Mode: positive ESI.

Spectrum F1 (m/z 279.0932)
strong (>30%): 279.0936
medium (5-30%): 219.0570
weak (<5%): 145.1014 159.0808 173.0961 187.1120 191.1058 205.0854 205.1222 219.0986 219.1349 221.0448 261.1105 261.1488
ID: Ion formula C18H16OP+; adduct and structure open. Eluted at 13.4 min.

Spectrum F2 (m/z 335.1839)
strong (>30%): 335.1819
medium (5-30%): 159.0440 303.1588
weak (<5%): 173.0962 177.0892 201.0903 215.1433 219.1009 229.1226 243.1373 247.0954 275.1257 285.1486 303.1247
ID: Precursor loses CH4O to 303.1588. Eluted at 13.4 min.

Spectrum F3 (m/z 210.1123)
strong (>30%): 150.0914 [C9H12NO+]
weak (<5%): 190.0412
ID: Likely formula C11H15NO3 ([M+H]+, ion C11H16NO3+). (p = 0.89). Eluted at 13.4 min.

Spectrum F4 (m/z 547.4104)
strong (>30%): 141.0911 [C8H13O2+]
medium (5-30%): 81.0697 [C6H9+] 99.0803 [C6H11O+] 109.0647 [C7H9O+] 122.0713 140.1071 [C8H14NO+] 186.1124 [C9H16NO3+] 203.1391 [C9H19N2O3+] 269.1860 [C14H25N2O3+] 326.1970 [C17H28NO5+] 343.2229 [C17H31N2O5+] 409.2706 [C22H37N2O5+] 411.2858 [C22H39N2O5+] 479.3482 [C27H47N2O5+]
ID: Likely formula C32H54N2O5 ([M+H]+, ion C32H55N2O5+). (p = 0.79). Eluted at 13.5 min.

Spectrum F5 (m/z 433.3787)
strong (>30%): 109.0647 [C7H9O+] 141.0911 [C8H13O2+] 212.1647 [C12H22NO2+]
medium (5-30%): 72.0806 [C4H10N+] 81.0697 [C6H9+] 99.0803 [C6H11O+] 138.1277 [C9H16N+] 154.1591 [C10H20N+] 222.2218 [C15H28N+]
weak (<5%): 69.0698 [C5H9+] 70.0651 84.0806 [C5H10N+] 152.1439 210.1492 [C12H20NO2+]
ID: Ion formula probably C27H49N2O2+. (p = 0.73). Eluted at 13.6 min.

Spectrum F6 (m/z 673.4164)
strong (>30%): 142.0865 [C7H12NO2+] 189.1640 [C14H21+] 235.1444 [C13H19N2O2+] 236.1399 [C12H18N3O2+] 411.3011 [C26H39N2O2+]
medium (5-30%): 98.0598 [C5H8NO+] 124.0757 [C7H10NO+] 140.0709 [C7H10NO2+] 151.0869 [C8H11N2O+] 221.1288 [C12H17N2O2+] 223.1449 [C12H19N2O2+] 249.1600 [C14H21N2O2+] 463.2311 481.2426 [C23H35N3O8+•]
ID: Ion formula probably C36H57N4O8+. (p = 0.61). Eluted at 13.6 min.

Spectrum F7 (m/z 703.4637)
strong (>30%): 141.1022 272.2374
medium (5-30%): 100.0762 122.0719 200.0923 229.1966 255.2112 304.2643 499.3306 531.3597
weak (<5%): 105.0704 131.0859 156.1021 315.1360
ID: Low-mass fragments fit 141.1022 C7H13N2O+, 100.0762 C5H10NO+. Eluted at 13.8 min.

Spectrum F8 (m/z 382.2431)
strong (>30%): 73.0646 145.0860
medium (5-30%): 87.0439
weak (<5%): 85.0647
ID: Ranked ion formulas (unconfirmed): C17H36NO8+ 0.85. If right, neutral C17H32O8, [M+NH4]+. If C17H36NO8+: fragment formulas: 145.0860 C7H13O3+, 87.0439 C4H7O2+, 73.0646 C4H9O+. Eluted at 13.8 min.

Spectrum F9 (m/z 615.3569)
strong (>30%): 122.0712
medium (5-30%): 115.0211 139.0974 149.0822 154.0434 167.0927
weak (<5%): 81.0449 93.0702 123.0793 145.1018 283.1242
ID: Low-mass fragments fit 167.0927 C7H11N4O+, 149.0822 C7H9N4+, 139.0974 C6H11N4+, 122.0712 C6H8N3+. Eluted at 13.8 min.

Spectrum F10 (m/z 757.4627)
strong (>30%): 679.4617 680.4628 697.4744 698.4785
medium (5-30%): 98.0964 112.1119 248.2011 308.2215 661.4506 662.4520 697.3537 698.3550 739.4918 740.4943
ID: Ion formula probably C42H65N2O10+. This scan alone may not settle the call. Eluted at 13.9 min.

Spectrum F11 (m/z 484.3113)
strong (>30%): 59.0490 [C3H7O+] 73.0646 [C4H9O+] 131.0702 [C6H11O3+] 145.0860 [C7H13O3+]
medium (5-30%): 85.0643 [C5H9O+] 87.0436 [C4H7O2+] 103.0750 [C5H11O2+] 133.0853 [C6H13O3+]
weak (<5%): 109.1009 [C8H13+] 117.0908 [C6H13O2+]
ID: Likely formula C22H42O10 ([M+NH4]+, ion C22H46NO10+). (p = 0.90). Eluted at 14.1 min.

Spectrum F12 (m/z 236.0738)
strong (>30%): 190.0322 [C10H8NOS+] 204.0478 [C11H10NOS+]
medium (5-30%): 162.0373 [C9H8NS+] 236.0749 [C12H14NO2S+ (precursor)]
weak (<5%): 176.0528 192.0574 224.0621
ID: Likely formula C12H13NO2S ([M+H]+, ion C12H14NO2S+). (p = 0.89). Eluted at 14.1 min.

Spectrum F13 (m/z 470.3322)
strong (>30%): 73.0645 [C4H9O+] 145.0858 [C7H13O3+]
medium (5-30%): 86.0965 87.0436 [C4H7O2+] 125.0001 131.0705 [C6H11O3+]
weak (<5%): 59.0488 65.9312 160.9765 162.9055 163.0158 172.8829 267.2632 455.1141
ID: Likely formula C22H44O9 ([M+NH4]+, ion C22H48NO9+). (p = 0.87). Eluted at 14.1 min.

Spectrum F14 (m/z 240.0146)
strong (>30%): 179.9938 [C8H6NS2+ (*CSc1nc2ccccc2s1)] 207.9887 [C9H6NOS2+]
medium (5-30%): 198.0044 [C8H8NOS2+] 208.9918 240.0150 [C10H10NO2S2+ (precursor)]
weak (<5%): 180.9969
ID: Likely methyl 2-(1,3-benzothiazol-2-ylsulfanyl)acetate, COC(=O)CSc1nc2ccccc2s1 (C10H9NO2S2, [M+H]+). Class: Benzothiazoles. (p = 0.80). Eluted at 14.2 min.
Candidates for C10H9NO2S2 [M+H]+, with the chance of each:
methyl 2-(1,3-benzothiazol-2-ylsulfanyl)acetate, COC(=O)CSc1nc2ccccc2s1 80%
something else 20%

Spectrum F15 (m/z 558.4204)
strong (>30%): 59.0490 [C3H7O+] 117.0908 [C6H13O2+]
medium (5-30%): 57.0329 [C3H5O+] 73.0646 [C4H9O+] 115.0748 [C6H11O2+] 131.0705 [C6H11O3+] 145.0854 [C7H13O3+] 175.1317 184.0742
weak (<5%): 97.0643 [C6H9O+] 99.0802 117.0542 [C5H9O3+] 377.6977 548.7551
ID: Likely PPG (9), CC(O)COC(C)COC(C)COC(C)COC(C)COC(C)COC(C)COC(C)COC(C)CO (C27H56O10, [M+NH4]+). (p = 0.74). Eluted at 14.3 min.
Candidates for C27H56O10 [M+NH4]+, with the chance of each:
PPG (9), CC(O)COC(C)COC(C)COC(C)COC(C)COC(C)COC(C)COC(C)COC(C)CO 74%
something else 26%

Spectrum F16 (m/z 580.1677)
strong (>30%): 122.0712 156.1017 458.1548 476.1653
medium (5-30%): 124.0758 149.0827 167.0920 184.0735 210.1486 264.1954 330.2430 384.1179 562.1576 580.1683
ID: Precursor loses H2O to 562.1576. Low-mass fragments fit 156.1017 C8H14NO2+, 124.0758 C7H10NO+, 122.0712 C6H8N3+. Eluted at 14.3 min.

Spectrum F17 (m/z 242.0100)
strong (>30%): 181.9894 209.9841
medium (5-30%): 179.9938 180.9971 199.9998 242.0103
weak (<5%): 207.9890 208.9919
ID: Precursor loses CH4O to 209.9841, C2H4O2 to 181.9894. Eluted at 14.3 min.

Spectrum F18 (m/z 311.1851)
strong (>30%): 115.0752 [C6H11O2+] 129.0545 [C6H9O3+] 191.1066 [C12H15O2+] 201.1273 [C14H17O+] 219.1378 [C14H19O2+] 247.1326 [C15H19O3+]
medium (5-30%): 101.0595 [C5H9O2+] 135.0803 [C9H11O+] 143.0702 [C7H11O3+] 145.1010 [C11H13+] 173.1325 [C13H17+] 177.0908 [C11H13O2+] 191.1424 [C13H19O+] 229.1220 [C15H17O2+]
ID: Likely formula C17H26O5 ([M+H]+, ion C17H27O5+). (p = 0.77). Eluted at 14.4 min.

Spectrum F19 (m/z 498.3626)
strong (>30%): 89.0594 [C4H9O2+] 133.0858 [C6H13O3+]
medium (5-30%): 107.0700 [C4H11O3+] 163.1480 [C12H19+] 177.1122 [C8H17O4+] 181.1586 [C12H21O+] 196.1330 [C11H18NO2+] 225.1846 [C14H25O2+] 239.1487 [C10H23O6+] 283.1747 [C12H27O7+]
weak (<5%): 107.0853 [C8H11+] 121.1013 [C9H13+] 151.0966 [C6H15O4+] 195.1232 [C8H19O5+]
ID: Likely formula C24H48O9 ([M+NH4]+, ion C24H52NO9+). (p = 0.86). Eluted at 14.4 min.

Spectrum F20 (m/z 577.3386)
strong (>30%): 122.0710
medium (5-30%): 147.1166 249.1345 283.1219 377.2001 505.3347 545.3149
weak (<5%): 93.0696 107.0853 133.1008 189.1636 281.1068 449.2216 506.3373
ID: Low-mass fragments fit 147.1166 C11H15+, 122.0710 C6H8N3+. Eluted at 14.4 min.

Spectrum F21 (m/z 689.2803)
strong (>30%): 267.1128 [C16H15N2O2+] 285.1232 [C16H17N2O3+]
medium (5-30%): 241.1339 [C15H17N2O+] 254.1051 [C15H14N2O2+•] 284.1164 299.1383 [C17H19N2O3+] 339.0973 [C18H15N2O5+] 399.1176 [C20H19N2O7+] 553.2569
weak (<5%): 212.1061 [C14H14NO+] 220.0588 255.1133 [C15H15N2O2+] 326.0907 645.3503
ID: Ion formula probably C36H41N4O10+. (p = 0.69). Eluted at 14.5 min.

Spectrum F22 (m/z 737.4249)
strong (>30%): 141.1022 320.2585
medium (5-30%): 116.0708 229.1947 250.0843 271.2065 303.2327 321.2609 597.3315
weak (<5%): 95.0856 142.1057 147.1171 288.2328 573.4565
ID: Low-mass fragments fit 141.1022 C7H13N2O+, 116.0708 C5H10NO2+. Eluted at 14.5 min.

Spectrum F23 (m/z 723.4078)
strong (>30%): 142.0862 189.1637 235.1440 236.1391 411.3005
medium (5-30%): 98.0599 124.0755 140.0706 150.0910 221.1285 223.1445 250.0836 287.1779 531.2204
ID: Low-mass fragments fit 150.0910 C9H12NO+, 142.0862 C7H12NO2+, 140.0706 C7H10NO2+, 124.0755 C7H10NO+, 98.0599 C5H8NO+. Eluted at 14.6 min.

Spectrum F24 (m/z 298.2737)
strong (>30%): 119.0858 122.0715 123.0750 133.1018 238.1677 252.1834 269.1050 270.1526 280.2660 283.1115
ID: Ion formula probably C18H36NO2+. Eluted at 14.6 min.

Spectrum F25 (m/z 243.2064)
strong (>30%): 114.0548 [C5H8NO2+]
medium (5-30%): 70.0285 [C3H4NO+] 156.1383 [C9H18NO+] 226.0811
weak (<5%): 57.0696 [C4H9+] 243.2066 [C13H27N2O2+ (precursor)]
ID: [M+H]+ of C13H26N2O2; best candidate, uncertain: N,N-dibutylmorpholine-4-carboxamide, CCCCN(CCCC)C(=O)N1CCOCC1. (p = 0.52). Eluted at 14.6 min.
Candidates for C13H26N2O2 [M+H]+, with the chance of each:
N,N-dibutylmorpholine-4-carboxamide, CCCCN(CCCC)C(=O)N1CCOCC1 52%
something else 48%

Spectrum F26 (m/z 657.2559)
strong (>30%): 254.1052 [C15H14N2O2+•] 267.1130 [C16H15N2O2+] 285.1234 [C16H17N2O3+]
medium (5-30%): 212.1074 [C14H14NO+] 239.1182 [C15H15N2O+] 241.1341 [C15H17N2O+] 284.1158 [C16H16N2O3+•] 326.0898 339.0979 [C18H15N2O5+] 399.1192 [C20H19N2O7+]
weak (<5%): 206.0441 220.0601 255.1127 315.1334
ID: Ion formula probably C35H37N4O9+. (p = 0.69). Eluted at 14.7 min.

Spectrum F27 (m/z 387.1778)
strong (>30%): 387.1782 [C20H28NaO6+ (precursor)]
medium (5-30%): 157.0470 [C5H10NaO4+] 157.0832 [C6H14NaO3+] 255.9517 271.0941 [C14H16NaO4+] 314.2013
weak (<5%): 107.0851 [C8H11+] 133.1012 [C10H13+] 139.0726 [C6H12NaO2+] 177.0340 313.1990 315.2061 327.1980 343.1849
ID: Ion formula probably C20H28NaO6+. (p = 0.68). Eluted at 14.7 min.

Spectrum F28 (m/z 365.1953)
strong (>30%): 105.0339 [C7H5O+] 117.0549 [C5H9O3+] 121.0649 [C8H9O+] 147.0438 [C9H7O2+] 157.1017 [C12H13+] 165.0554 [C9H9O3+] 185.0965 [C13H13O+] 203.0716 203.1080 259.1693 [C17H23O2+] 365.1976 [C20H29O6+ (precursor)]
medium (5-30%): 97.1014 [C7H13+] 145.1011 [C11H13+] 182.1180
ID: Ion formula probably C20H29O6+. (p = 0.88). Eluted at 14.8 min.
Candidates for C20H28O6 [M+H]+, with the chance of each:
Uprolide h, C=C1C(=O)OC2C(=O)C(C)CCCC(C)(OO)C=CCC3(C)OC3CC12 14%
something else 86%

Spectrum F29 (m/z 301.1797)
strong (>30%): 283.1702 301.1806 [C19H25O3+ (precursor)]
medium (5-30%): 135.0804 [C9H11O+] 147.0809 [C10H11O+] 149.0967 [C10H13O+] 171.1166 [C13H15+] 199.1110 [C14H15O+] 205.1230 [C13H17O2+] 213.1279 [C15H17O+] 241.1229 [C16H17O2+] 241.1583 [C17H21O+] 255.1745 [C18H23O+] 259.1691 [C17H23O2+] 269.1573
ID: Ion formula C19H25O3+; adduct and structure open. (p = 0.99). Eluted at 14.8 min.
Candidates, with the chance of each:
CC(C=CC1(O)C(C)=C(C2CCC2)C(=O)CC1(C)C)=CC(=O)O as [M+H-H2O]+ 6%
CC1=CC2=CC(C)CC2C(=O)C2C(=O)CC(C)(C)C2CC1=O as [M+H]+ 4%
something else 90%

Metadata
Source given for the study: environmental samples
Instrument: Q Exactive
Preparation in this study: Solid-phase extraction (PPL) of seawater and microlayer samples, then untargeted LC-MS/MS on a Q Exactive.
Material: total organic matter
Setting: seaspray mesocosm
Extract: solid-phase extraction (PPL)
Dataset: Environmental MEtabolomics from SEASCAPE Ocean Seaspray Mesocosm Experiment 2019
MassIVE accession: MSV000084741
